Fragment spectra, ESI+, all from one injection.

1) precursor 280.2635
(55.0550) 0.30 C4H7+ | (57.0706) 0.28 C4H9+ | (67.0549) 0.55 C5H7+ | (69.0706) 0.73 C5H9+ | (81.0705) 1.00 C6H9+ (C12H25NO lost) | (83.0861) 0.56 C6H11+ (C12H23NO lost) | (93.0702) 0.25 C7H9+ (C11H25NO lost) | (95.0861) 0.91 C7H11+ (C11H23NO lost) | (97.1016) 0.41 C7H13+ (C11H21NO lost) | (109.1016) 0.55 C8H13+ (C10H21NO lost) | (123.1169) 0.27 C9H15+ (C9H19NO lost) | (133.1014) 0.26 C10H13+ (C8H21NO lost) | (245.2267) 0.35 C18H29+ (H2O + NH3 lost) | (263.2376) 0.33 C18H31O+ (NH3 lost)
Interpretation: A weak lead: FA 18:2 amide, C18H33NO, [M+H]+. RT = 677 s

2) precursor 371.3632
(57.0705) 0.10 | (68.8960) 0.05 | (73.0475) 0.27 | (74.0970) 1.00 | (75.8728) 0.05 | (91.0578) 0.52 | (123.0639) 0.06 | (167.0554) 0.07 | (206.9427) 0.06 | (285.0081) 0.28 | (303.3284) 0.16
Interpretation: Fragments with one fitting formula: 74.0970 C4H12N+, 57.0705 C4H9+. RT = 685 s

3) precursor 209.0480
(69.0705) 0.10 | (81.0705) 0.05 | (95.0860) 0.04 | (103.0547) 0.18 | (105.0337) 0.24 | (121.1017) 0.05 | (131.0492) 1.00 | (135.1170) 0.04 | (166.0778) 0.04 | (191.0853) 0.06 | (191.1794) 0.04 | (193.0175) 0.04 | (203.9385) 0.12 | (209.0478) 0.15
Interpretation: Likely inorganic or metal-containing ion. This scan alone may not settle the call. RT = 704 s

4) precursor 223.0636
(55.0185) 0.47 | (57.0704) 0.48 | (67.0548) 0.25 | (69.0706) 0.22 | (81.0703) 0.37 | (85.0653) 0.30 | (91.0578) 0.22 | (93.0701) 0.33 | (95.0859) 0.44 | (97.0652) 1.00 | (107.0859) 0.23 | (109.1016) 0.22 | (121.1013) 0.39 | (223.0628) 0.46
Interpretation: Fragments with one fitting formula: 107.0859 C8H11+, 97.0652 C6H9O+, 95.0859 C7H11+, 93.0701 C7H9+, 85.0653 C5H9O+, 81.0703 C6H9+, 69.0706 C5H9+, 67.0548 C5H7+, 57.0704 C4H9+. RT = 704 s

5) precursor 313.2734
(55.0549) 0.09 C4H7+ | (57.0342) 0.34 C3H5O+ | (57.0706) 1.00 C4H9+ | (67.0549) 0.14 C5H7+ | (69.0705) 0.19 C5H9+ | (71.0862) 0.81 C5H11+ | (81.0704) 0.26 C6H9+ | (83.0861) 0.24 C6H11+ | (85.1017) 0.49 C6H13+ | (95.0860) 0.41 C7H11+ | (97.1016) 0.13 C7H13+ | (109.1015) 0.21 C8H13+ | (257.2476) 0.10 C16H33O2+ (C3H4O lost) | (313.2736) 0.69 C19H37O3+ precursor
Interpretation: Likely the lipid MG 16:0 (C19H38O4, [M+H-H2O]+). RT = 707 s

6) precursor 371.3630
(57.0705) 0.11 C4H9+ | (73.0474) 0.12 | (74.0970) 1.00 C4H12N+ | (91.0579) 0.26 | (111.0438) 0.04 C6H7O2+ | (193.1960) 0.03 | (218.8890) 0.08 | (268.9785) 0.04 | (285.0092) 0.13
Interpretation: Tentative composition C22H47N2O2+. RT = 709 s

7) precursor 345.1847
(91.0548) 0.16 C7H7+ | (105.0340) 0.22 C7H5O+ | (105.0701) 0.18 C8H9+ | (127.0390) 0.08 | (129.0702) 0.06 C10H9+ | (131.0856) 1.00 C10H11+ | (133.0652) 0.08 C9H9O+ | (145.0647) 0.08 C10H9O+ | (147.0809) 0.06 C10H11O+ (C14H14O lost) | (217.8527) 0.04 | (217.8783) 0.08 | (223.1117) 0.05 C16H15O+ (C8H10O lost) | (233.1331) 0.07 C18H17+ (C6H8O2 lost) | (251.1432) 0.06 C18H19O+ (C6H6O lost)
Interpretation: Tentative composition C24H25O2+. RT = 709 s

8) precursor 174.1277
(106.0654) 0.02 C7H8N+ (C5H8 lost) | (118.0656) 0.09 C8H8N+ (C4H8 lost) | (130.0650) 0.02 C9H8N+ (C3H8 lost) | (131.0732) 0.03 C9H9N+• | (132.0809) 0.21 C9H10N+ (C3H6 lost) | (134.0973) 0.01 C9H12N+ (C3H4 lost) | (144.0807) 0.03 C10H10N+ (C2H6 lost) | (145.0886) 0.05 C10H11N+• | (146.0967) 0.11 C10H12N+ (C2H4 lost) | (151.0226) 0.01 | (158.0963) 0.03 C11H12N+ (CH4 lost) | (159.1044) 0.07 C11H13N+• | (169.0347) 0.04 | (174.1278) 1.00 C12H16N+ precursor
Interpretation: [M+H]+ of C12H15N, probably 2,2,4-Trimethyl-1,2-dihydroquinoline, CC1=CC(C)(C)Nc2ccccc21. RT = 712 s.
Ranked candidates for C12H15N [M+H]+: 2,2,4-Trimethyl-1,2-dihydroquinoline, CC1=CC(C)(C)Nc2ccccc21, p=0.86; something else, p=0.14

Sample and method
Organism: Synechococcus elongatus PCC 6301
Acquired on: Q Exactive HF
Preparation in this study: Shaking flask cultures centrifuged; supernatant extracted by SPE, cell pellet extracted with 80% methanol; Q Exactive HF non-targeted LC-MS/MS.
This injection: extract: 80% methanol; material: cell pellet; setting: shaking flask culture
Dataset: Non-targeted metabolomics with extracts of 20 cyanobacterial strains - contribution to microbeMASST
Repository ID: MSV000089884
